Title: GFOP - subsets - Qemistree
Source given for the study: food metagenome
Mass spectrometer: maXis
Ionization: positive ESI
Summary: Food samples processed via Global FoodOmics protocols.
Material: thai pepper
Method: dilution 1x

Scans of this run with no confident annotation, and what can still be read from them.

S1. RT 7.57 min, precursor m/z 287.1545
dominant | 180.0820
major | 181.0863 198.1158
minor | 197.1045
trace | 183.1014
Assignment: Ranked ion formulas (unconfirmed): C20H19N2+ 0.84. The first would be C20H18N2 as [M+H]+.

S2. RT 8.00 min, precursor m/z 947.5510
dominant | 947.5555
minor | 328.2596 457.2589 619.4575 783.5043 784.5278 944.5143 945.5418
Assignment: Best ion formula, uncertain: C53H80NaO13+.
Chance of each structure for C53H80O13 [M+Na]+: CCC(C(=O)OC)C1OC(C(C)C(OC(=O)C=Cc2ccc(O)cc2)C(C)C(=O)C(CC)C2OC3(C=CC(O)C4(CCC(C)(C5CCC(O)(CC)C(C)O5)O4)O3)C(C)CC2C)C(C)CC1C (in silico) 0.11; not listed 0.89

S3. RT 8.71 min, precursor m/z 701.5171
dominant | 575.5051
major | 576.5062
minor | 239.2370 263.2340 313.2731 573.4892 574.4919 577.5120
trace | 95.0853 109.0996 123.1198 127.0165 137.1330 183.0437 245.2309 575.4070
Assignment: Tentatively 1-palmitoyl-2-linoleoyl-glycero-3-phosphoethanol, CCCCCC=CCC=CCCCCCCCC(=O)OC(COC(=O)CCCCCCCCCCCCCCC)COP(=O)(O)OCC or a related isomer (C39H73O8P, [M+H]+).
Peak formulas, by exact mass: 95.0853 C7H11+; 183.0437 C12H7O2+; 239.2370 C16H31O+; 313.2731 C19H37O3+; 573.4892 C37H65O4+; 575.4070 C31H60O7P+; 575.5051 C37H67O4+
Chance of each structure for C39H73O8P [M+H]+: 1-palmitoyl-2-linoleoyl-glycero-3-phosphoethanol, CCCCCC=CCC=CCCCCCCCC(=O)OC(COC(=O)CCCCCCCCCCCCCCC)COP(=O)(O)OCC 0.59; CCCCCC=CCC=CCCCCCCCC(=O)OCC(COP(=O)(O)OCC)OC(=O)CCCCCCCCCCCCCCC 0.09; not listed 0.32

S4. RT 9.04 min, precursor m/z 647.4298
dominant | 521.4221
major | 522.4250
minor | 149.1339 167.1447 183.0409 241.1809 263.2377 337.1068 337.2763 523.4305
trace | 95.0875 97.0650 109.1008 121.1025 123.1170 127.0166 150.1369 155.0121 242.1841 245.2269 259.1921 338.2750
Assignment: Likely formula C34H63O9P ([M+H]+, ion C34H64O9P+).
Peak formulas, by exact mass: 123.1170 C9H15+; 241.1809 C14H25O3+; 263.2377 C18H31O+; 521.4221 C32H57O5+
Chance of each structure for C34H63O9P [M+H]+: CCCCCC=CCC=CCCCCCCCC(=O)OC(COC(=O)CCCCCCCCCCO)COP(=O)(O)OCC (in silico) 0.11; CCCCCC=CCC=CCCCCCCCC(=O)OCC(COP(=O)(O)OCC)OC(=O)CCCCCCCCCCO (in silico) 0.05; not listed 0.84

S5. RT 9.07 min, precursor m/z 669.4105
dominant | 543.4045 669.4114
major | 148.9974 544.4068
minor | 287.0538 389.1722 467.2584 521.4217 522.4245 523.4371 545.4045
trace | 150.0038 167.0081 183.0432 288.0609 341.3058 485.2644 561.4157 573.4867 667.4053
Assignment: Likely formula C34H63O9P ([M+Na]+, ion C34H63NaO9P+). Another ion of the same compound would help confirm this.
Peak formulas, by exact mass: 148.9974 C2H7NaO4P+; 167.0081 C2H9NaO5P+; 521.4217 C32H57O5+; 523.4371 C32H59O5+

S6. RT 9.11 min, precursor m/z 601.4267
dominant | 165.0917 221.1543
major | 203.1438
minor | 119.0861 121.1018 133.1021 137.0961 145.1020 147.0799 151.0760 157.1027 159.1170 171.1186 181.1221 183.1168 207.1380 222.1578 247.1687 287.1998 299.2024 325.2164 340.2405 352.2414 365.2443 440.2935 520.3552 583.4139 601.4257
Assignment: Best ion formula, uncertain: C40H57O4+.
Peak formulas, by exact mass: 119.0861 C9H11+; 121.1018 C9H13+; 133.1021 C10H13+; 137.0961 C9H13O+; 145.1020 C11H13+; 147.0799 C10H11O+; 151.0760 C9H11O2+; 159.1170 C12H15+; 165.0917 C10H13O2+; 181.1221 C11H17O2+; 183.1168 C14H15+; 203.1438 C14H19O+; 207.1380 C13H19O2+; 221.1543 C14H21O2+; 247.1687 C16H23O2+; 287.1998 C19H27O2+; 299.2024 C20H27O2+; 325.2164 C22H29O2+; 340.2405 C23H32O2+•; 440.2935 C28H40O4+•; 583.4139 C40H55O3+ (H2O lost); 601.4257 precursor

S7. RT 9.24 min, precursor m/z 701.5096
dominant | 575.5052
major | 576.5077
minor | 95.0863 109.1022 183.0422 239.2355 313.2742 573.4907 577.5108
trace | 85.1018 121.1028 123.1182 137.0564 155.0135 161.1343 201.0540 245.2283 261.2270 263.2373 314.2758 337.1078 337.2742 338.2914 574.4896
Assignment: Tentatively 1-palmitoyl-2-linoleoyl-glycero-3-phosphoethanol, CCCCCC=CCC=CCCCCCCCC(=O)OC(COC(=O)CCCCCCCCCCCCCCC)COP(=O)(O)OCC or a related isomer (C39H73O8P, [M+H]+). Class: Glycerophospholipids.
Peak formulas, by exact mass: 95.0863 C7H11+; 109.1022 C8H13+; 183.0422 C5H12O5P+; 263.2373 C18H31O+; 313.2742 C19H37O3+; 337.2742 C21H37O3+; 573.4907 C37H65O4+; 575.5052 C37H67O4+
Chance of each structure for C39H73O8P [M+H]+: 1-palmitoyl-2-linoleoyl-glycero-3-phosphoethanol, CCCCCC=CCC=CCCCCCCCC(=O)OC(COC(=O)CCCCCCCCCCCCCCC)COP(=O)(O)OCC 0.55; CCCCCC=CCC=CCCCCCCCC(=O)OCC(COP(=O)(O)OCC)OC(=O)CCCCCCCCCCCCCCC 0.13; CCCCCC=CCC=CCCCCCCCC(=O)OC(COC(=O)C(C)CCCCCCCCCCCCC)COP(=O)(O)OCC 0.03; not listed 0.29

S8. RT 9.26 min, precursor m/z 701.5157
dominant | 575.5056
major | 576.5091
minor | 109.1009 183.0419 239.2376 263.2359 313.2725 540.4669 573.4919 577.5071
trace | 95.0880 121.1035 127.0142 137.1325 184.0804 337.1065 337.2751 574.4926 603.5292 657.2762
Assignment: Tentatively 1-palmitoyl-2-linoleoyl-glycero-3-phosphoethanol, CCCCCC=CCC=CCCCCCCCC(=O)OC(COC(=O)CCCCCCCCCCCCCCC)COP(=O)(O)OCC or a related isomer (C39H73O8P, [M+H]+). Class: Glycerophospholipids.
Peak formulas, by exact mass: 109.1009 C8H13+; 183.0419 C5H12O5P+; 239.2376 C16H31O+; 337.2751 C21H37O3+; 575.5056 C37H67O4+
Chance of each structure for C39H73O8P [M+H]+: 1-palmitoyl-2-linoleoyl-glycero-3-phosphoethanol, CCCCCC=CCC=CCCCCCCCC(=O)OC(COC(=O)CCCCCCCCCCCCCCC)COP(=O)(O)OCC 0.55; CCCCCC=CCC=CCCCCCCCC(=O)OCC(COP(=O)(O)OCC)OC(=O)CCCCCCCCCCCCCCC 0.13; CCCCCC=CCC=CCCCCCCCC(=O)OC(COC(=O)C(C)CCCCCCCCCCCCC)COP(=O)(O)OCC 0.03; not listed 0.29

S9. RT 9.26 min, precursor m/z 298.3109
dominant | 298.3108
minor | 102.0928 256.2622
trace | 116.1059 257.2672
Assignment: Composition C19H40NO+; not identified further. This scan alone may not settle the call.

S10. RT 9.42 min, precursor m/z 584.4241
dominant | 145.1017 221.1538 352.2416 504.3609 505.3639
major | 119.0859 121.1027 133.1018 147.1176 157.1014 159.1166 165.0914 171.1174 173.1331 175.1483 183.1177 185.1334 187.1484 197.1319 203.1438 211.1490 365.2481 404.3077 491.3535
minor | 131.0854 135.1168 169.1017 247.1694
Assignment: Low-mass fragments fit 173.1331 C13H17+, 171.1174 C13H15+, 169.1017 C13H13+, 159.1166 C12H15+, 157.1014 C12H13+, 147.1176 C11H15+, 145.1017 C11H13+, 135.1168 C10H15+, 133.1018 C10H13+, 131.0854 C10H11+, 119.0859 C9H11+.

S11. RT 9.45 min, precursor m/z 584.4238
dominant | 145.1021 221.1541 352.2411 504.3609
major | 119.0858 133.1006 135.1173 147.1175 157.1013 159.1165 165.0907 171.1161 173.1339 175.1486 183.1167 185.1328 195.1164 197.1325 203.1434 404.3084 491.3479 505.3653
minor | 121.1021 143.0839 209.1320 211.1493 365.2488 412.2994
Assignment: Low-mass fragments fit 159.1165 C12H15+, 157.1013 C12H13+, 147.1175 C11H15+, 145.1021 C11H13+, 135.1173 C10H15+, 133.1006 C10H13+, 121.1021 C9H13+, 119.0858 C9H11+.

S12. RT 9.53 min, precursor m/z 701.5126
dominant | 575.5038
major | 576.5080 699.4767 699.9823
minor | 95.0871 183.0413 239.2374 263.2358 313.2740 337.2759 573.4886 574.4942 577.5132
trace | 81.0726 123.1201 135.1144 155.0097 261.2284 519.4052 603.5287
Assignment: Tentatively 1-palmitoyl-2-linoleoyl-glycero-3-phosphoethanol, CCCCCC=CCC=CCCCCCCCC(=O)OC(COC(=O)CCCCCCCCCCCCCCC)COP(=O)(O)OCC or a related isomer (C39H73O8P, [M+H]+). Class: Glycerophospholipids.
Peak formulas, by exact mass: 183.0413 C5H12O5P+; 239.2374 C16H31O+; 313.2740 C19H37O3+; 337.2759 C21H37O3+; 573.4886 C37H65O4+; 575.5038 C37H67O4+
Chance of each structure for C39H73O8P [M+H]+: 1-palmitoyl-2-linoleoyl-glycero-3-phosphoethanol, CCCCCC=CCC=CCCCCCCCC(=O)OC(COC(=O)CCCCCCCCCCCCCCC)COP(=O)(O)OCC 0.65; CCCCCC=CCC=CCCCCCCCC(=O)OCC(COP(=O)(O)OCC)OC(=O)CCCCCCCCCCCCCCC 0.11; CCCCCC=CCC=CCCCCCCCC(=O)OC(COC(=O)C(C)CCCCCCCCCCCCC)COP(=O)(O)OCC 0.06; CCCCCCCC=CCCCCCCCC(=O)OCC(COP(=O)(O)OCC)OC(=O)CCCCCCCC=CCCCCCCC 0.04; CCCCCC=CCCCCCCCC(=O)OCC(COP(=O)(O)OCC)OC(=O)CCCCCCCC=CCCCCCCCCC 0.04; not listed 0.10

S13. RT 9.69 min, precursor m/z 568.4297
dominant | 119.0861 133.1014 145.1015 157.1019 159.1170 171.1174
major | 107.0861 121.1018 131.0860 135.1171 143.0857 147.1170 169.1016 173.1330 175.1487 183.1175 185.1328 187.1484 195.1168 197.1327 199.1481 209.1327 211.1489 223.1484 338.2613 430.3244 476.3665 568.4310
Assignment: Low-mass fragments fit 173.1330 C13H17+, 171.1174 C13H15+, 169.1016 C13H13+, 159.1170 C12H15+, 157.1019 C12H13+, 147.1170 C11H15+, 145.1015 C11H13+, 143.0857 C11H11+, 135.1171 C10H15+, 133.1014 C10H13+, 131.0860 C10H11+, 121.1018 C9H13+, 119.0861 C9H11+, 107.0861 C8H11+.

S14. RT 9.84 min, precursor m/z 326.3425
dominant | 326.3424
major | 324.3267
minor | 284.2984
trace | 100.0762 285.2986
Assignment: Composition C21H44NO+; not identified further.

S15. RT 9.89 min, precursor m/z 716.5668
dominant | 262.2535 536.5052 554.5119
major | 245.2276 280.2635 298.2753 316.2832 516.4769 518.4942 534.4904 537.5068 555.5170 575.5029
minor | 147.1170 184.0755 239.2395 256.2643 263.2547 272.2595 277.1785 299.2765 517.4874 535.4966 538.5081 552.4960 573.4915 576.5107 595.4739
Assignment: Likely formula C40H77NO9 ([M+H]+, ion C40H78NO9+).
Peak formulas, by exact mass: 147.1170 C11H15+; 184.0755 C12H10NO+; 245.2276 C18H29+; 256.2643 C16H34NO+; 262.2535 C18H32N+; 272.2595 C16H34NO2+; 280.2635 C18H34NO+; 298.2753 C18H36NO2+; 518.4942 C34H64NO2+; 534.4904 C34H64NO3+; 536.5052 C34H66NO3+; 555.5170 C38H67O2+; 573.4915 C37H65O4+; 575.5029 C37H67O4+

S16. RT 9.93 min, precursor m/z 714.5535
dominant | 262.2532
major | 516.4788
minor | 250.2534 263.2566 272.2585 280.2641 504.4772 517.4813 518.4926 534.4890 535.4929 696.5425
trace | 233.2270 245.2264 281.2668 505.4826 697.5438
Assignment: A weak lead: HexCer 34:2;O3, C40H75NO9, [M+H]+.
Peak formulas, by exact mass: 245.2264 C18H29+; 250.2534 C17H32N+; 262.2532 C18H32N+; 272.2585 C16H34NO2+; 280.2641 C18H34NO+; 504.4772 C33H62NO2+; 516.4788 C34H62NO2+; 518.4926 C34H64NO2+; 534.4890 C34H64NO3+; 696.5425 C40H74NO8+ (H2O lost)

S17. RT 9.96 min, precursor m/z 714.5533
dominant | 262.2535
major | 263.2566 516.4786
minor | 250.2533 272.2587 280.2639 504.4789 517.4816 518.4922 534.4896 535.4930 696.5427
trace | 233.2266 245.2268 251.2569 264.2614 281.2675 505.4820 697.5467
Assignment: A weak lead: HexCer 34:2;O3, C40H75NO9, [M+H]+.
Peak formulas, by exact mass: 233.2266 C17H29+; 250.2533 C17H32N+; 262.2535 C18H32N+; 272.2587 C16H34NO2+; 280.2639 C18H34NO+; 504.4789 C33H62NO2+; 516.4786 C34H62NO2+; 518.4922 C34H64NO2+; 534.4896 C34H64NO3+; 696.5427 C40H74NO8+ (H2O lost)

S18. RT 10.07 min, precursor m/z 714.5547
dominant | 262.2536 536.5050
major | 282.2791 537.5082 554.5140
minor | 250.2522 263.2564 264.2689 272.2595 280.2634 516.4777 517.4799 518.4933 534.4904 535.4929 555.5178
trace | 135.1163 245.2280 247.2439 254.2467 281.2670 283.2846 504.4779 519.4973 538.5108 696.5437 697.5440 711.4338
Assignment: A weak lead: HexCer 34:2;O3, C40H75NO9, [M+H]+.
Peak formulas, by exact mass: 250.2522 C17H32N+; 262.2536 C18H32N+; 264.2689 C18H34N+; 272.2595 C16H34NO2+; 280.2634 C18H34NO+; 282.2791 C18H36NO+; 504.4779 C33H62NO2+; 516.4777 C34H62NO2+; 518.4933 C34H64NO2+; 534.4904 C34H64NO3+; 536.5050 C34H66NO3+; 554.5140 C34H68NO4+; 696.5437 C40H74NO8+ (H2O lost)

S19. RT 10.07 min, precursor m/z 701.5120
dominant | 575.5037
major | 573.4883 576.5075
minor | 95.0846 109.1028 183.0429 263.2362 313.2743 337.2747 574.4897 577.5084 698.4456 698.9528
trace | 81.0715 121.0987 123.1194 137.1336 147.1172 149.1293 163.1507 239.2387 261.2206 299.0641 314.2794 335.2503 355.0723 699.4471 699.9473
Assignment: Tentatively 1-palmitoyl-2-linoleoyl-glycero-3-phosphoethanol, CCCCCC=CCC=CCCCCCCCC(=O)OC(COC(=O)CCCCCCCCCCCCCCC)COP(=O)(O)OCC or a related isomer (C39H73O8P, [M+H]+). Class: Glycerophospholipids.
Peak formulas, by exact mass: 183.0429 C5H12O5P+; 263.2362 C18H31O+; 313.2743 C19H37O3+; 337.2747 C21H37O3+; 573.4883 C37H65O4+; 575.5037 C37H67O4+
Chance of each structure for C39H73O8P [M+H]+: 1-palmitoyl-2-linoleoyl-glycero-3-phosphoethanol, CCCCCC=CCC=CCCCCCCCC(=O)OC(COC(=O)CCCCCCCCCCCCCCC)COP(=O)(O)OCC 0.55; CCCCCC=CCC=CCCCCCCCC(=O)OCC(COP(=O)(O)OCC)OC(=O)CCCCCCCCCCCCCCC 0.13; CCCCCC=CCC=CCCCCCCCC(=O)OC(COC(=O)C(C)CCCCCCCCCCCCC)COP(=O)(O)OCC 0.03; not listed 0.29
